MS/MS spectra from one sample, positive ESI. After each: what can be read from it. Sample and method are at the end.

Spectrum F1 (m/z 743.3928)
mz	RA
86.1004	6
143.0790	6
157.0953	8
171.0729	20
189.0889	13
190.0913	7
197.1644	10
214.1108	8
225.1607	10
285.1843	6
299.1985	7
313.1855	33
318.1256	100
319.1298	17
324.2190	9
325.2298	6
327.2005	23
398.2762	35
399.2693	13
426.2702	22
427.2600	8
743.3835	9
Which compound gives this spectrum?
Formula: undetermined. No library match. RT = 3.3 min

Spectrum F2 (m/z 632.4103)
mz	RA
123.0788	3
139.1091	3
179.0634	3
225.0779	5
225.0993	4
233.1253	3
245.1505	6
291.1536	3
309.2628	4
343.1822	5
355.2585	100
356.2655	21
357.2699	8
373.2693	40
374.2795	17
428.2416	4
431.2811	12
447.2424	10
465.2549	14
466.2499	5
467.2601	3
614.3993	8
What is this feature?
Formula candidates: C31H58N3O10+ 0.10. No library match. RT = 5.5 min

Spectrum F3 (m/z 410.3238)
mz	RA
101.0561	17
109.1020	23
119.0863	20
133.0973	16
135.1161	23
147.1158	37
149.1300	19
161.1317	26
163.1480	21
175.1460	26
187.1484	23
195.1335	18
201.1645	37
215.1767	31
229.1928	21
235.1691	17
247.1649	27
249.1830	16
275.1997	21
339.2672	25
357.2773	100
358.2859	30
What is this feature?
[M+NH4]+ of C24H40O4; probably Deoxycholic acid, CC(CCC(=O)O)C1CCC2C3CCC4CC(O)CCC4(C)C3CC(O)C12C or a near isomer. Estimated probability 0.80. RT = 6.2 min.
Candidates for C24H40O4 [M+NH4]+, with the chance of each: Deoxycholic acid, CC(CCC(=O)O)C1CCC2C3CCC4CC(O)CCC4(C)C3CC(O)C12C: 0.39; Hyodeoxycholic acid, CC(CCC(=O)O)C1CCC2C3CC(O)C4CC(O)CCC4(C)C3CCC12C: 0.08; ChenoDeoxyCholic acid, CC(CCC(=O)O)C1CCC2C3C(O)CC4CC(O)CCC4(C)C3CCC12C: 0.08; CC(CCC(=O)O)C1CCC2C3CCC4CC(O)CCC4(C)C3C(O)CC12C: 0.04; 11beta,12beta-Dihydroxy-5beta-cholan-24-oic Acid, CC(CCC(=O)O)C1CCC2C3CCC4CCCCC4(C)C3C(O)C(O)C12C: 0.04; something else: 0.37
Peak formulas, by exact mass: 135.1161: C10H15+; 147.1158: C11H15+; 149.1300: C11H17+; 161.1317: C12H17+; 163.1480: C12H19+; 175.1460: C13H19+; 187.1484: C14H19+; 215.1767: C16H23+; 235.1691: C15H23O2+; 249.1830: C16H25O2+; 339.2672: C24H35O+ (H9NO3 lost); 357.2773: C24H37O2+ (2 H2O + NH3 lost)

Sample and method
Mass spectrometer: maXis
Run type: blank
Method: LC-MS maXis
Study: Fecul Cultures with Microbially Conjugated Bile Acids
Tags: Bile acid
MassIVE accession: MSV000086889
